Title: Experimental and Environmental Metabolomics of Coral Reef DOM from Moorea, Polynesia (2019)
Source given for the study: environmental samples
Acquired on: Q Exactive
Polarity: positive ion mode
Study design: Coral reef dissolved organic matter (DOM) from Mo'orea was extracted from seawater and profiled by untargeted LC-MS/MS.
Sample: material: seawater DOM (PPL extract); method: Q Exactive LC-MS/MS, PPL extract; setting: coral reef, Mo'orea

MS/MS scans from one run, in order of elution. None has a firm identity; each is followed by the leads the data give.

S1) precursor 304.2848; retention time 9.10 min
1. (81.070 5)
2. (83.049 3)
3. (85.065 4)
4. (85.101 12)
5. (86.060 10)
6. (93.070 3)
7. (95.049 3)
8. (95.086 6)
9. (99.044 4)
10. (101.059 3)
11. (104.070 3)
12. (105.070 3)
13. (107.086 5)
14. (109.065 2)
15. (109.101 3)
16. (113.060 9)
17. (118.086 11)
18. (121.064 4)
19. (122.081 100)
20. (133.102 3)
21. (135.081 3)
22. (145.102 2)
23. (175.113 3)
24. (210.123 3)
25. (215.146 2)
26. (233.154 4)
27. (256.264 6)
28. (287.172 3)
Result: Formula candidates: C17H38NO3+ (score 0.84, explains 92%). If C17H38NO3+: peaks explained: 256.264 C16H34NO+, 122.081 C4H12NO3+, 118.086 C5H12NO2+, 113.060 C6H9O2+, 107.086 C8H11+, 95.086 C7H11+, 86.060 C4H8NO+, 85.101 C6H13+, 81.070 C6H9+. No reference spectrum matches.

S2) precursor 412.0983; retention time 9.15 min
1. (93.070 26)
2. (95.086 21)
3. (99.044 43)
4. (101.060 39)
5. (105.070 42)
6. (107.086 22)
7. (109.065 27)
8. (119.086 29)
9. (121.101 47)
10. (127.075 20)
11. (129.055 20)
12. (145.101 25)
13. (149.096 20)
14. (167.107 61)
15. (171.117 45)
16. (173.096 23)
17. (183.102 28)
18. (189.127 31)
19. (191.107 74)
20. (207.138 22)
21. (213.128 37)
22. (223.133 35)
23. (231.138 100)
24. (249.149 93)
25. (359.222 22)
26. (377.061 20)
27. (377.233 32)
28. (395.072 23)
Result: Mass differences fit NH3 to 395.072, H2O + NH3 to 377.061. By mass alone: 171.117 C13H15+, 129.055 C6H9O3+, 127.075 C7H11O2+, 119.086 C9H11+, 109.065 C7H9O+, 107.086 C8H11+, 105.070 C8H9+, 101.060 C5H9O2+, 99.044 C5H7O2+, 95.086 C7H11+, 93.070 C7H9+. Formula candidates: C19H23ClNO5S+ (score 0.13, explains 96%). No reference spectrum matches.

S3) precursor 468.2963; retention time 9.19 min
1. (85.065 52) <C5H9O+>
2. (89.060 63)
3. (93.070 55) <C7H9+>
4. (95.049 58) <C6H7O+>
5. (95.086 48) <C7H11+>
6. (99.044 86) <C5H7O2+>
7. (107.086 48) <C8H11+>
8. (109.065 70) <C7H9O+>
9. (111.081 39) <C7H11O+>
10. (121.101 40)
11. (123.081 54)
12. (125.060 37) <C7H9O2+>
13. (125.096 37)
14. (127.075 38) <C7H11O2+>
15. (133.101 47)
16. (135.081 37)
17. (139.075 36) <C8H11O2+>
18. (145.101 37)
19. (149.096 52)
20. (151.112 43) <C10H15O+>
21. (153.091 45) <C9H13O2+>
22. (165.091 63)
23. (167.107 66)
24. (175.112 37) <C12H15O+>
25. (183.102 100) <C10H15O3+>
26. (223.133 36) <C13H19O3+>
27. (415.249 72) <C25H35O5+ (loss of 2 H2O + NH3)>
28. (433.262 72)
Result: Ion C25H42NO7+, likely [M+NH4]+ of C25H38O7; structure open. (p = 0.87)

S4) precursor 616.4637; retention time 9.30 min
1. (85.065 15) <C5H9O+>
2. (93.070 8) <C7H9+>
3. (95.049 12) <C6H7O+>
4. (95.086 9) <C7H11+>
5. (97.065 9) <C6H9O+>
6. (99.044 16) <C5H7O2+>
7. (99.081 8) <C6H11O+>
8. (107.086 10) <C8H11+>
9. (109.065 16) <C7H9O+>
10. (111.081 11) <C7H11O+>
11. (115.076 22) <C6H11O2+>
12. (117.091 100) <C6H13O2+>
13. (119.085 9) <C9H11+>
14. (121.101 8)
15. (123.080 12)
16. (125.096 8)
17. (133.101 8)
18. (135.081 8)
19. (145.101 7)
20. (149.096 11)
21. (151.112 8) <C10H15O+>
22. (153.091 8) <C9H13O2+>
23. (165.091 10)
24. (167.107 16)
25. (175.111 7) <C12H15O+>
26. (175.133 48) <C9H19O3+>
27. (183.102 11) <C10H15O3+>
28. (233.175 20) <C12H25O4+>
Result: Likely PPG (10), CC(O)COC(C)COC(C)COC(C)COC(C)COC(C)COC(C)COC(C)COC(C)COC(C)CO or a close isomer (C30H62O11, [M+NH4]+). Class: Organooxygen compounds. (p = 0.84).
Structure candidates for C30H62O11 [M+NH4]+, most likely first: PPG (10), CC(O)COC(C)COC(C)COC(C)COC(C)COC(C)COC(C)COC(C)COC(C)COC(C)CO: 21% | none of these: 79%

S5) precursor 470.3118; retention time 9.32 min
1. (85.065 53) <C5H9O+>
2. (93.070 56) <C7H9+>
3. (95.049 52) <C6H7O+>
4. (95.086 62) <C7H11+>
5. (99.044 80) <C5H7O2+>
6. (107.086 80) <C8H11+>
7. (109.065 86) <C7H9O+>
8. (111.081 47) <C7H11O+>
9. (119.086 45) <C9H11+>
10. (121.101 48)
11. (123.080 60)
12. (125.096 45)
13. (127.075 45) <C7H11O2+>
14. (133.101 54)
15. (135.081 50)
16. (141.091 50) <C8H13O2+>
17. (149.096 64)
18. (151.112 44) <C10H15O+>
19. (153.091 51) <C9H13O2+>
20. (159.117 48) <C12H15+>
21. (165.091 56)
22. (167.107 100)
23. (171.138 51) <C10H19O2+>
24. (183.102 83) <C10H15O3+>
25. (205.122 46) <C13H17O2+>
26. (335.222 58) <C20H31O4+>
27. (417.265 54) <C25H37O5+ (loss of 2 H2O + NH3)>
28. (435.278 61)
Result: Ion C25H44NO7+, likely [M+NH4]+ of C25H40O7; structure open. (p = 0.89)

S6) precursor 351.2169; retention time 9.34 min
1. (85.065 68) <C5H9O+>
2. (93.070 63) <C7H9+>
3. (95.086 60) <C7H11+>
4. (99.044 79) <C5H7O2+>
5. (105.070 39) <C8H9+>
6. (107.086 67) <C8H11+>
7. (109.065 68) <C7H9O+>
8. (111.081 39) <C7H11O+>
9. (119.086 49) <C9H11+>
10. (121.101 58)
11. (123.080 69)
12. (125.096 48)
13. (133.101 46)
14. (135.081 46)
15. (145.101 48)
16. (147.117 42) <C11H15+>
17. (149.096 53)
18. (151.112 57) <C10H15O+>
19. (159.117 47) <C12H15+>
20. (165.091 40)
21. (167.107 70)
22. (179.107 42) <C11H15O2+>
23. (183.102 44) <C10H15O3+>
24. (189.127 42) <C13H17O+>
25. (205.123 49) <C13H17O2+>
26. (315.196 80) <C20H27O3+ (loss of 2 H2O)>
27. (333.207 100)
28. (351.216 73) <C20H31O5+ (precursor)>
Result: Composition C20H31O5+; not identified further. (p = 1.00)

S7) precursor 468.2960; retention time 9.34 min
1. (85.065 70) <C5H9O+>
2. (89.060 74)
3. (93.070 47) <C7H9+>
4. (95.049 48) <C6H7O+>
5. (95.086 49) <C7H11+>
6. (99.044 80) <C5H7O2+>
7. (107.086 45) <C8H11+>
8. (109.065 62) <C7H9O+>
9. (111.081 38) <C7H11O+>
10. (123.080 50)
11. (127.075 45) <C7H11O2+>
12. (133.101 41)
13. (135.081 39)
14. (149.096 51)
15. (151.112 42) <C10H15O+>
16. (153.091 45) <C9H13O2+>
17. (159.117 38) <C12H15+>
18. (163.076 38) <C10H11O2+>
19. (165.091 63)
20. (167.107 91)
21. (175.112 38) <C12H15O+>
22. (183.102 100) <C10H15O3+>
23. (205.122 43) <C13H17O2+>
24. (223.133 47) <C13H19O3+>
25. (233.154 73) <C15H21O2+>
26. (251.164 64) <C15H23O3+>
27. (415.248 60) <C25H35O5+ (loss of 2 H2O + NH3)>
28. (433.260 67) <C25H37O6+ (loss of H2O + NH3)>
Result: Ion C25H42NO7+, likely [M+NH4]+ of C25H38O7; structure open. (p = 0.86)

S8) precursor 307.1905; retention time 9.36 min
1. (81.070 15) <C6H9+>
2. (85.065 12) <C5H9O+>
3. (93.070 15) <C7H9+>
4. (95.049 9) <C6H7O+>
5. (95.086 13) <C7H11+>
6. (99.044 9) <C5H7O2+>
7. (105.070 13) <C8H9+>
8. (107.086 12) <C8H11+>
9. (109.065 15) <C7H9O+>
10. (119.086 14) <C9H11+>
11. (121.101 10)
12. (123.080 11)
13. (130.159 43)
14. (131.163 25)
15. (133.101 17)
16. (135.081 10)
17. (137.096 11) <C9H13O+>
18. (145.101 15)
19. (147.117 9) <C11H15+>
20. (149.096 10)
21. (151.112 17) <C10H15O+>
22. (159.117 14) <C12H15+>
23. (177.128 77) <C12H17O+>
24. (178.131 100)
25. (263.165 10) <C16H23O3+ (loss of C2H4O)>
26. (271.170 16) <C18H23O2+ (loss of 2 H2O)>
27. (289.180 30) <C18H25O3+ (loss of H2O)>
28. (307.189 15) <C18H27O4+ (precursor)>
Result: Composition C18H27O4+; not identified further. (p = 1.00)

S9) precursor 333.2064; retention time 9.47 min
1. (81.070 12) <C6H9+>
2. (85.065 16) <C5H9O+>
3. (93.070 15) <C7H9+>
4. (95.049 13) <C6H7O+>
5. (95.086 15) <C7H11+>
6. (98.984 100)
7. (99.044 17) <C5H7O2+>
8. (105.070 11) <C8H9+>
9. (107.086 18) <C8H11+>
10. (109.065 19) <C7H9O+>
11. (119.086 12) <C9H11+>
12. (121.065 11) <C8H9O+>
13. (121.101 13)
14. (123.080 12)
15. (125.096 16)
16. (131.086 10) <C10H11+>
17. (133.101 12)
18. (135.081 16)
19. (145.101 13)
20. (147.081 13) <C10H11O+>
21. (149.096 14)
22. (159.117 11) <C12H15+>
23. (173.134 12)
24. (176.989 17)
25. (187.112 10) <C13H15O+>
26. (297.185 14) <C20H25O2+ (loss of 2 H2O)>
27. (315.195 26) <C20H27O3+ (loss of H2O)>
28. (333.205 25) <C20H29O4+ (precursor)>
Result: Composition C20H29O4+; not identified further. (p = 1.00)

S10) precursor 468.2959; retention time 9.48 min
1. (85.065 64) <C5H9O+>
2. (89.060 44)
3. (93.070 52) <C7H9+>
4. (95.049 56) <C6H7O+>
5. (95.086 53) <C7H11+>
6. (99.044 77) <C5H7O2+>
7. (107.086 63) <C8H11+>
8. (109.065 67) <C7H9O+>
9. (111.081 38) <C7H11O+>
10. (119.086 40) <C9H11+>
11. (121.101 48)
12. (123.081 55)
13. (125.096 38)
14. (127.075 38) <C7H11O2+>
15. (133.101 47)
16. (135.081 47)
17. (145.101 41)
18. (149.096 58)
19. (151.112 37) <C10H15O+>
20. (153.091 41) <C9H13O2+>
21. (159.117 43) <C12H15+>
22. (165.091 62)
23. (167.107 86)
24. (183.102 100) <C10H15O3+>
25. (205.122 43) <C13H17O2+>
26. (223.133 54) <C13H19O3+>
27. (415.248 62) <C25H35O5+ (loss of 2 H2O + NH3)>
28. (433.260 84)
Result: Ion C25H42NO7+, likely [M+NH4]+ of C25H38O7; structure open. (p = 0.87)

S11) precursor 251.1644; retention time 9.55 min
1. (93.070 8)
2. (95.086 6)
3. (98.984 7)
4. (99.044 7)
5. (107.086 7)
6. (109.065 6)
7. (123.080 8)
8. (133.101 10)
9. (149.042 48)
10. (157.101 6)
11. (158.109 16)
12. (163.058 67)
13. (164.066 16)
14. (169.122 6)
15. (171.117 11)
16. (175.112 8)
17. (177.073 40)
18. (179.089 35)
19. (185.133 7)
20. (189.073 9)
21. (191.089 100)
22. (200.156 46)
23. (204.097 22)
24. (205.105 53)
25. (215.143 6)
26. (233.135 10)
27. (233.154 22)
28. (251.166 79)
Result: Mass differences fit H2O to 233.154. By mass alone: 169.122 C10H17O2+, 109.065 C7H9O+, 107.086 C8H11+, 99.044 C5H7O2+, 95.086 C7H11+, 93.070 C7H9+. Formula: undetermined. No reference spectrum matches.

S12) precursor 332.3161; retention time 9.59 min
1. (81.070 4) <C6H9+>
2. (85.065 5) <C5H9O+>
3. (85.101 15) <C6H13+>
4. (86.060 5) <C4H8NO+>
5. (88.076 5) <C4H10NO+>
6. (93.070 3) <C7H9+>
7. (95.049 2)
8. (95.086 5) <C7H11+>
9. (98.984 5)
10. (99.044 4) <C5H7O2+>
11. (107.086 4) <C8H11+>
12. (109.065 4) <C7H9O+>
13. (109.101 3) <C8H13+>
14. (111.081 3) <C7H11O+>
15. (115.075 2)
16. (118.086 4) <C5H12NO2+>
17. (121.065 3)
18. (121.101 3)
19. (122.081 69) <C4H12NO3+>
20. (123.080 3)
21. (125.096 3)
22. (127.112 5) <C8H15O+>
23. (133.102 3)
24. (135.081 3)
25. (153.091 4)
26. (251.164 5)
27. (284.296 5) <C18H38NO+ (loss of CH4O2)>
28. (332.317 100) <C19H42NO3+ (precursor)>
Result: Ion formula probably C19H42NO3+. (p = 0.67)

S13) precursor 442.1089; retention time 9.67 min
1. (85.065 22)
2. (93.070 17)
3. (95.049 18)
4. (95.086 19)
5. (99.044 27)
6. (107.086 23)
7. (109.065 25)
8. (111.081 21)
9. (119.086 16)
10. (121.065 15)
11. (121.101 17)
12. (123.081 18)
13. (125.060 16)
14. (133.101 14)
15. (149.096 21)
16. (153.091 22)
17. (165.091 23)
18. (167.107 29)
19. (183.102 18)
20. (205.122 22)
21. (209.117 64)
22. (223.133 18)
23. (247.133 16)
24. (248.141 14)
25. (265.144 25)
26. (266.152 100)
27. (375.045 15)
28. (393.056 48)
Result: By mass alone: 153.091 C9H13O2+, 125.060 C7H9O2+, 121.065 C8H9O+, 119.086 C9H11+, 111.081 C7H11O+, 109.065 C7H9O+, 107.086 C8H11+, 99.044 C5H7O2+, 95.086 C7H11+, 95.049 C6H7O+, 93.070 C7H9+, 85.065 C5H9O+. Formula candidates: C13H26NNaO12P+ (score 0.09, explains 100%). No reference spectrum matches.

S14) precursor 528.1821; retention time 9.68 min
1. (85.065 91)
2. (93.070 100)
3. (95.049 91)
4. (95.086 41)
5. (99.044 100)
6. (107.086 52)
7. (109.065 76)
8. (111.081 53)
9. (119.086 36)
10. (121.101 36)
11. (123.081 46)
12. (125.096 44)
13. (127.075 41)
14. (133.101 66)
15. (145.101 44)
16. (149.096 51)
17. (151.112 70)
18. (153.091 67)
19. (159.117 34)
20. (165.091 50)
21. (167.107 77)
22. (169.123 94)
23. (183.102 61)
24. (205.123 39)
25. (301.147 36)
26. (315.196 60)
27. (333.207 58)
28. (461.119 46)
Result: By mass alone: 169.123 C10H17O2+, 159.117 C12H15+, 153.091 C9H13O2+, 151.112 C10H15O+, 127.075 C7H11O2+, 119.086 C9H11+, 111.081 C7H11O+, 109.065 C7H9O+, 107.086 C8H11+, 99.044 C5H7O2+, 95.086 C7H11+, 95.049 C6H7O+, 93.070 C7H9+, 85.065 C5H9O+. Formula candidates: C22H30N3O12+ (score 0.10, explains 100%). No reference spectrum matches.

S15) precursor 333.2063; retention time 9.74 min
1. (81.070 12) <C6H9+>
2. (85.065 18) <C5H9O+>
3. (88.076 22)
4. (93.070 19) <C7H9+>
5. (95.086 29) <C7H11+>
6. (107.086 26) <C8H11+>
7. (109.065 18) <C7H9O+>
8. (109.101 17) <C8H13+>
9. (119.085 13) <C9H11+>
10. (121.065 12) <C8H9O+>
11. (121.101 20)
12. (122.081 24)
13. (125.096 12)
14. (133.101 12)
15. (135.081 13)
16. (135.117 34) <C10H15+>
17. (136.120 34)
18. (145.101 19)
19. (149.096 26)
20. (151.112 24) <C10H15O+>
21. (159.117 16) <C12H15+>
22. (165.091 15)
23. (167.107 21)
24. (192.183 14)
25. (285.298 100)
26. (297.185 27) <C20H25O2+ (loss of 2 H2O)>
27. (315.196 38) <C20H27O3+ (loss of H2O)>
28. (333.209 28) <C20H29O4+ (precursor)>
Result: Ion C20H29O4+, likely [M+H]+ of C20H28O4; structure open. (p = 0.94)

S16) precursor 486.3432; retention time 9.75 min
1. (83.049 21) <C5H7O+>
2. (85.065 26) <C5H9O+>
3. (93.070 23) <C7H9+>
4. (95.086 20) <C7H11+>
5. (99.044 36) <C5H7O2+>
6. (107.086 20) <C8H11+>
7. (109.065 21) <C7H9O+>
8. (111.081 17) <C7H11O+>
9. (119.086 16) <C9H11+>
10. (123.081 18)
11. (125.096 17)
12. (127.076 100) <C7H11O2+>
13. (133.101 35)
14. (149.096 17)
15. (151.112 33) <C10H15O+>
16. (153.091 20) <C9H13O2+>
17. (159.117 22) <C12H15+>
18. (167.107 22)
19. (169.122 17) <C10H17O2+>
20. (173.133 16) <C13H17+>
21. (183.102 14) <C10H15O3+>
22. (185.132 16) <C14H17+>
23. (203.143 14) <C14H19O+>
24. (243.175 28) <C17H23O+>
25. (261.185 35) <C17H25O2+>
26. (279.196 53) <C17H27O3+>
27. (401.270 19) <C25H37O4+ (loss of CH11NO3)>
28. (419.281 22)
Result: Tentatively COC(=O)CC1CCC(OC)C(C(C)=CC=CC(C)CC2(C)OC2C(C)C(OC)C(C)O)O1 or a related isomer (C26H44O7, [M+NH4]+). (p = 0.50)

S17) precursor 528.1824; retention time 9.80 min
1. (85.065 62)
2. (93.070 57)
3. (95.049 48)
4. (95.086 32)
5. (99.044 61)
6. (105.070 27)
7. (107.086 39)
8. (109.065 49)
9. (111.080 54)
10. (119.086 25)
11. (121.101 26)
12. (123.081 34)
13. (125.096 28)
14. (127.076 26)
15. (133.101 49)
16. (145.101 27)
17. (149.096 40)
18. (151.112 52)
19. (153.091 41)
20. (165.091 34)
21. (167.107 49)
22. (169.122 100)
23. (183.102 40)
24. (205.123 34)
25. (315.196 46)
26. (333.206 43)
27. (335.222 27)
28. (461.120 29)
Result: By mass alone: 169.122 C10H17O2+, 153.091 C9H13O2+, 151.112 C10H15O+, 127.076 C7H11O2+, 119.086 C9H11+, 111.080 C7H11O+, 109.065 C7H9O+, 107.086 C8H11+, 105.070 C8H9+, 99.044 C5H7O2+, 95.086 C7H11+, 95.049 C6H7O+, 93.070 C7H9+, 85.065 C5H9O+. Formula candidates: C22H30N3O12+ (score 0.23, explains 100%). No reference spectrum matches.

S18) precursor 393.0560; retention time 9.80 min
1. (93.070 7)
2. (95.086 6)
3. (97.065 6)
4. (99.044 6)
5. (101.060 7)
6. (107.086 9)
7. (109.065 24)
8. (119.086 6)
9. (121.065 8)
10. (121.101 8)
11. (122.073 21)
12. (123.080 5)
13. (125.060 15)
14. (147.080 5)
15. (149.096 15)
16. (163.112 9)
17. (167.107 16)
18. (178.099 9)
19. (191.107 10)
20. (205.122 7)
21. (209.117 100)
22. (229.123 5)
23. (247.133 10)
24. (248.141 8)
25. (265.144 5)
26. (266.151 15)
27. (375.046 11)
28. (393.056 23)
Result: Mass differences fit H2O to 375.046. By mass alone: 163.112 C11H15O+, 125.060 C7H9O2+, 121.065 C8H9O+, 119.086 C9H11+, 109.065 C7H9O+, 107.086 C8H11+, 101.060 C5H9O2+, 99.044 C5H7O2+, 97.065 C6H9O+, 95.086 C7H11+, 93.070 C7H9+. Formula candidates: C16H18BrN4O3+ (score 0.14, explains 86%); C19H18ClO5S+ (score 0.12, explains 86%). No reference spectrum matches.

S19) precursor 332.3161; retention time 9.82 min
1. (81.070 6) <C6H9+>
2. (83.086 6) <C6H11+>
3. (85.065 3) <C5H9O+>
4. (88.076 8) <C4H10NO+>
5. (93.070 8) <C7H9+>
6. (95.086 12) <C7H11+>
7. (97.065 3) <C6H9O+>
8. (99.044 4) <C5H7O2+>
9. (107.086 10) <C8H11+>
10. (109.065 2) <C7H9O+>
11. (109.101 8) <C8H13+>
12. (111.081 4) <C7H11O+>
13. (118.086 4) <C5H12NO2+>
14. (119.085 3) <C9H11+>
15. (121.101 9)
16. (122.081 10) <C4H12NO3+>
17. (123.080 3)
18. (125.096 4)
19. (127.076 2) <C7H11O2+>
20. (135.117 26) <C10H15+>
21. (149.133 4) <C11H17+>
22. (153.091 3)
23. (153.127 4) <C10H17O+>
24. (157.122 4) <C9H17O2+>
25. (191.179 8)
26. (239.165 8)
27. (284.295 33) <C18H38NO+ (loss of CH4O2)>
28. (332.316 100) <C19H42NO3+ (precursor)>
Result: Ion formula probably C19H42NO3+. A better scan would help confirm this. (p = 0.69)
